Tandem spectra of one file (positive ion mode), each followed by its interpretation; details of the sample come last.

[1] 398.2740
86.0993 8
89.0653 9
143.1058 100 C8H15O2+
237.0824 7
287.0703 8
363.1535 8
381.2179 7
381.2518 22
396.1992 7
398.2736 11 C18H40NO8+ (precursor)
Call: Best ion formula, uncertain: C18H40NO8+. This scan alone may not settle the call. Estimated probability 0.76. Elutes at 4.1 min.
Ranked candidates for C18H36O8 [M+NH4]+: CC(=O)CCCCOCCOCCOCCOCCOCCOCCO: 0.07 | CCCCCC(=O)OCCOCCOCCOCCOCCOCCO: 0.03 | something else: 0.90

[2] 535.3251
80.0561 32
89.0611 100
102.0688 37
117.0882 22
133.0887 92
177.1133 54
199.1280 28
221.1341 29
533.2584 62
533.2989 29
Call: Best ion formula, uncertain: C30H47O8+. This scan alone may not settle the call. Some main peaks are unassigned, so the spectrum may be mixed. Elutes at 3.8 min.

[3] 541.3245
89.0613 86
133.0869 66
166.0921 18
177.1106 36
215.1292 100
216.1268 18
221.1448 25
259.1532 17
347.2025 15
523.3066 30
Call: Best ion formula, uncertain: C25H49O12+. This scan alone may not settle the call. Elutes at 3.8 min.

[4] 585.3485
133.0857 19
175.0990 10
177.1125 16 C8H17O4+
199.1287 11
215.1272 100 C11H19O4+
243.1503 11
259.1556 12
303.1769 11
567.3355 27 C27H51O12+ (loss of H2O)
579.3333 12
Call: Likely formula C27H52O13 ([M+H]+, ion C27H53O13+). This scan alone may not settle the call. Estimated probability 0.73. Elutes at 3.9 min.
Ranked candidates for C27H52O13 [M+H]+: O=C(O)CCCCCCCC(=O)OCCOCCOCCOCCOCCOCCOCCOCCOCCO (in silico): 0.07 | C#CCOCCOCCOCCOCCOCCOCCOCCOCCOCCOCCOCCOCCO: 0.05 | something else: 0.88

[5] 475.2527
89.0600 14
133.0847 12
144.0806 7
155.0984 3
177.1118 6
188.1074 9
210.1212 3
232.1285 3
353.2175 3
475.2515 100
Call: Best ion formula, uncertain: C21H40NaO10+. Another ion of the same compound would help confirm this. Elutes at 3.7 min.

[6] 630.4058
89.0599 6 C4H9O2+
117.0893 7
133.0886 19
175.0990 6
177.1125 11 C8H17O4+
199.1352 100 C14H17N+•
200.1372 17
331.2089 10 C17H31O6+
595.3682 23 C29H55O12+ (loss of H2O + NH3)
630.4047 77 C29H60NO13+ (precursor)
Call: Best ion formula, uncertain: C29H60NO13+. Estimated probability 0.88. Elutes at 4.1 min.

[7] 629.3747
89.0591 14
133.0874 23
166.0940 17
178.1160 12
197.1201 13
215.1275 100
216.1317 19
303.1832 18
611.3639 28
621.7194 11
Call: Best ion formula, uncertain: C29H57O14+. This scan alone may not settle the call. Elutes at 3.9 min.

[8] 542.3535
89.0606 15
133.0872 42
166.0870 11 C9H12NO2+
177.1130 23
199.1332 100 C11H19O3+
200.1372 27
232.1333 10 C14H18NO2+
254.1407 10
507.3210 13
542.3504 25 C25H52NO11+ (precursor)
Call: Best ion formula, uncertain: C25H52NO11+. This scan alone may not settle the call. Estimated probability 0.81. Elutes at 4.1 min.

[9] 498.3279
89.0602 18 C4H9O2+
133.0843 10
199.1348 100 C14H17N+•
200.1376 15
229.1466 13 C15H19NO+•
243.1544 8
331.2084 9
463.2874 25 C23H43O9+ (loss of H2O + NH3)
464.2997 16
498.3283 27 C23H48NO10+ (precursor)
Call: Best ion formula, uncertain: C23H48NO10+. This scan alone may not settle the call. Estimated probability 0.77. Elutes at 4.0 min.

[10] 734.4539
89.0598 11 C4H9O2+
133.0861 6
215.1274 80 C11H19O4+
216.1322 13
259.1584 10
303.1798 9 C15H27O6+
347.2093 6
699.4176 7 C33H63O15+ (loss of H2O + NH3)
717.4225 7 C33H65O16+ (loss of NH3)
734.4567 100 C33H68NO16+ (precursor)
Call: Likely formula C33H64O16 ([M+NH4]+, ion C33H68NO16+). Estimated probability 0.83. Elutes at 4.0 min.

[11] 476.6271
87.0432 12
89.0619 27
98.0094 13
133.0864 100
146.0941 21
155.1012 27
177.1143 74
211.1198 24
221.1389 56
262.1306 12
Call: Low-mass fragments fit 87.0432 C4H7O2+. Elutes at 3.8 min.

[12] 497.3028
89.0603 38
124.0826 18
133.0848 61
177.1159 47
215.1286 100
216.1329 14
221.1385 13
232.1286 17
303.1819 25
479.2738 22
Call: Low-mass fragments fit 89.0603 C4H9O2+. Often a marker: 89.0603 (polyethylene glycol unit); isomers are possible. Elutes at 3.8 min.

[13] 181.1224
107.0859 12 C8H11+ (loss of C3H6O2)
121.0648 8 C8H9O+ (loss of C3H8O)
163.0258 8
163.1124 13 C11H15O+ (loss of H2O)
181.1225 100 C11H17O2+ (precursor)
Call: Likely formula C11H16O2 ([M+H]+, ion C11H17O2+). Estimated probability 0.90. Elutes at 4.1 min.
Ranked candidates for C11H16O2 [M+H]+: 3-methyl-5a,6,7,8,9,9a-hexahydro-5H-1-benzoxepin-2-one, CC1=CCC2CCCCC2OC1=O: 0.15 | 2-methyl-6-oxo-5-propan-2-ylcyclohexene-1-carbaldehyde, CC1=C(C=O)C(=O)C(C(C)C)CC1: 0.07 | 3-hydroxy-4a-methyl-3,4,5,6,7,8-hexahydronaphthalen-2-one, CC12CCCCC1=CC(=O)C(O)C2: 0.06 | 4,4-dimethyl-6-oxaspiro[4.5]dec-2-en-1-one, CC1(C)C=CC(=O)C12CCCCO2: 0.04 | something else: 0.68

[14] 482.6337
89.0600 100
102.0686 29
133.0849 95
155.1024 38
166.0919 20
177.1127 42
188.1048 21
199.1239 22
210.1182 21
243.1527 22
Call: Low-mass fragments fit 89.0600 C4H9O2+. Often a marker: 89.0600 (polyethylene glycol unit); isomers are possible. Elutes at 3.7 min.

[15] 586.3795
89.0608 12
124.0818 9
144.0766 6
166.0901 6
199.1335 100 C11H19O3+
221.1410 6
309.1866 8
331.2222 6
551.3417 24 C27H51O11+ (loss of H2O + NH3)
586.3751 62 C27H56NO12+ (precursor)
Call: Likely formula C27H52O12 ([M+NH4]+, ion C27H56NO12+). This scan alone may not settle the call. Estimated probability 0.75. Elutes at 4.1 min.

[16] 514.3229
89.0579 9
133.0873 10
197.1184 13 C14H15N+•
215.1272 100 C11H19O4+
216.1352 10
259.1518 11
479.2875 25
497.2912 23
511.6094 11
514.3279 27
Call: Likely formula C23H44O11 ([M+NH4]+, ion C23H48NO11+). This scan alone may not settle the call. Estimated probability 0.85. Elutes at 3.8 min.
Ranked candidates for C23H44O11 [M+NH4]+: O=C(O)CCCCCCCC(=O)OCCOCCOCCOCCOCCOCCOCCO (in silico): 0.15 | something else: 0.85

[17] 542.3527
87.0430 10 C4H7O2+
89.0631 20
124.0806 13
133.0860 17
144.0801 9
177.1139 12 C11H15NO+•
199.1343 100 C14H17N+•
200.1378 16
507.3127 18 C25H47O10+ (loss of H2O + NH3)
527.2770 8
Call: Best ion formula, uncertain: C25H52NO11+. Estimated probability 0.70. Elutes at 4.0 min.

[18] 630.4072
87.0458 8
89.0604 6 C4H9O2+
133.0880 7
177.1151 8
199.1345 100 C14H17N+•
200.1369 9
243.1603 8
324.1886 5
595.3730 9
630.4016 44 C29H60NO13+ (precursor)
Call: Best ion formula, uncertain: C29H60NO13+. This scan alone may not settle the call. Estimated probability 0.86. Elutes at 4.1 min.

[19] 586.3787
89.0592 6 C4H9O2+
133.0858 8
137.0986 5
177.1131 8
188.1021 8
199.1350 100 C14H17N+•
200.1445 5
248.8689 6
551.3359 10
586.3801 33 C27H56NO12+ (precursor)
Call: Best ion formula, uncertain: C27H56NO12+. This scan alone may not settle the call. Estimated probability 0.81. Elutes at 4.1 min.

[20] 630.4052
89.0595 19 C4H9O2+
102.0671 8
133.0841 17
182.1219 6
188.0983 5
199.1329 100 C11H19O3+
200.1373 13
595.3627 10
596.3693 9
630.4030 53 C29H60NO13+ (precursor)
Call: Likely formula C29H56O13 ([M+NH4]+, ion C29H60NO13+). This scan alone may not settle the call. Estimated probability 0.78. Elutes at 4.1 min.

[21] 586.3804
89.0612 18
124.0806 10
133.0853 20
166.0910 5
199.1326 100 C11H19O3+
200.1359 15
287.1843 9 C15H27O5+
551.3441 23 C27H51O11+ (loss of H2O + NH3)
552.3423 5
586.3760 59 C27H56NO12+ (precursor)
Call: Likely formula C27H52O12 ([M+NH4]+, ion C27H56NO12+). This scan alone may not settle the call. Estimated probability 0.75. Elutes at 4.1 min.

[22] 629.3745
89.0618 9
133.0879 28
144.0782 9
188.1012 9
215.1284 100 C11H19O4+
216.1287 13
259.1529 8 C13H23O5+
303.1820 21
347.2116 10
611.3640 39 C29H55O13+ (loss of H2O)
Call: Best ion formula, uncertain: C29H57O14+. This scan alone may not settle the call. Estimated probability 0.72. Elutes at 3.9 min.
Ranked candidates for C29H56O14 [M+H]+: C#CCOCCOCCOCCOCCOCCOCCOCCOCCOCCOCCOCCOCCOCCO: 0.24 | something else: 0.76

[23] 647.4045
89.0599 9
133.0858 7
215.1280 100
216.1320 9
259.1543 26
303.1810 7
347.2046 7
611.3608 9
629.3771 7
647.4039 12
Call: Low-mass fragments fit 89.0599 C4H9O2+. Elutes at 3.9 min.

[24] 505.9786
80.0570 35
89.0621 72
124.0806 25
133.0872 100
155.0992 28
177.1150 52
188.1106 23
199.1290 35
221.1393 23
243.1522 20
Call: Not annotated. Elutes at 3.8 min.

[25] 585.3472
89.0596 36 C4H9O2+
133.0863 42
144.0773 21
166.0891 13
188.1069 15
215.1271 100 C11H19O4+
216.1333 28
303.1805 15 C15H27O6+
347.2058 20 C17H31O7+
567.3335 41 C27H51O12+ (loss of H2O)
Call: Likely formula C27H52O13 ([M+H]+, ion C27H53O13+). Estimated probability 0.88. Elutes at 3.9 min.
Ranked candidates for C27H52O13 [M+H]+: O=C(O)CCCCCCCC(=O)OCCOCCOCCOCCOCCOCCOCCOCCOCCO (in silico): 0.17 | O=C(CCCCCCCC(=O)OCCOCCOCCOCCOCCO)OCCOCCOCCOCCO (in silico): 0.04 | something else: 0.79

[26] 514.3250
89.0616 32
124.0826 22
133.0867 29
146.0939 14
166.0880 16
177.1103 16
215.1290 100 C14H17NO+•
216.1331 12
479.2828 33 C23H43O10+ (loss of H2O + NH3)
514.3221 38 C23H48NO11+ (precursor)
Call: Ion formula C23H48NO11+; adduct and structure open. This scan alone may not settle the call. Estimated probability 0.90. Elutes at 3.8 min.

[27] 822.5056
87.0442 7 C4H7O2+
133.0879 8
215.1274 57 C11H19O4+
241.1444 10 C13H21O4+
259.1537 11 C13H23O5+
260.1581 6
303.1799 10 C15H27O6+
770.0996 6
787.4910 7
822.5015 100 C37H76NO18+ (precursor)
Call: Likely formula C37H72O18 ([M+NH4]+, ion C37H76NO18+). This scan alone may not settle the call. Estimated probability 0.88. Elutes at 4.0 min.
Ranked candidates for C37H72O18 [M+NH4]+: O=C(O)CCCCCCCC(=O)OCCOCCOCCOCCOCCOCCOCCOCCOCCOCCOCCOCCOCCOCCO (in silico): 0.14 | something else: 0.86

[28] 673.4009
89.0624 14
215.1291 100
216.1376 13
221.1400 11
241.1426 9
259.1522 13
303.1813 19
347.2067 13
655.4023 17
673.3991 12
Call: Best ion formula, uncertain: C31H61O15+. This scan alone may not settle the call. Elutes at 3.9 min.

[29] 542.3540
89.0589 9 C4H9O2+
133.0863 14
166.0909 6
177.1132 11
199.1335 100 C11H19O3+
200.1349 6
221.1382 9 C10H21O5+
403.2176 5 C16H35O11+
507.3173 19 C25H47O10+ (loss of H2O + NH3)
542.3552 26 C25H52NO11+ (precursor)
Call: Best ion formula, uncertain: C25H52NO11+. Estimated probability 0.70. Elutes at 4.1 min.

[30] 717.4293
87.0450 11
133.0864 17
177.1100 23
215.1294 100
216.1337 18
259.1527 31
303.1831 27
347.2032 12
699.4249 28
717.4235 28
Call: Ion formula C33H65O16+; adduct and structure open. This scan alone may not settle the call. Elutes at 4.0 min.

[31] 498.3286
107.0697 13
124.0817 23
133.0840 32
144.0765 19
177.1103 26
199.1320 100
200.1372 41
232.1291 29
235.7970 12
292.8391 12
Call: Best ion formula, uncertain: C23H48NO10+. This scan alone may not settle the call. Some main peaks are unassigned, so the spectrum may be mixed. Elutes at 4.0 min.

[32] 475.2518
89.0600 13 C4H9O2+
102.0684 6
124.0785 3
133.0866 16
155.0986 5
177.1127 13 C8H17O4+
188.1037 3
199.1228 4
221.1435 5
475.2507 100 C21H40NaO10+ (precursor)
Call: Likely formula C21H40O10 ([M+Na]+, ion C21H40NaO10+). Another ion of the same compound would help confirm this. Estimated probability 0.75. Elutes at 3.7 min.

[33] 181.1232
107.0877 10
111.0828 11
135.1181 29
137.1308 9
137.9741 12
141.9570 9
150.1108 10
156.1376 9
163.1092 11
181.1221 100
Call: Best ion formula, uncertain: C11H17O2+. This scan alone may not settle the call. Elutes at 4.2 min.

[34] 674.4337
199.1326 100 C11H19O3+
200.1356 8
215.0740 9
221.1378 19 C10H21O5+
332.2249 8
603.0341 13
639.3995 10
650.0719 9
672.3441 9
674.4345 61 C31H64NO14+ (precursor)
Call: Likely formula C31H60O14 ([M+NH4]+, ion C31H64NO14+). This scan alone may not settle the call. Estimated probability 0.71. Elutes at 4.2 min.

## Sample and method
Sample origin: Homo sapiens
Acquired on: maXis impact HD
Sample: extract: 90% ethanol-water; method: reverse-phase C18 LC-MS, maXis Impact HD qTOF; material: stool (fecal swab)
Title: American Gut Phase 1 - Metabolomics
Tags: human, stool, fecal, metabolome
Accession: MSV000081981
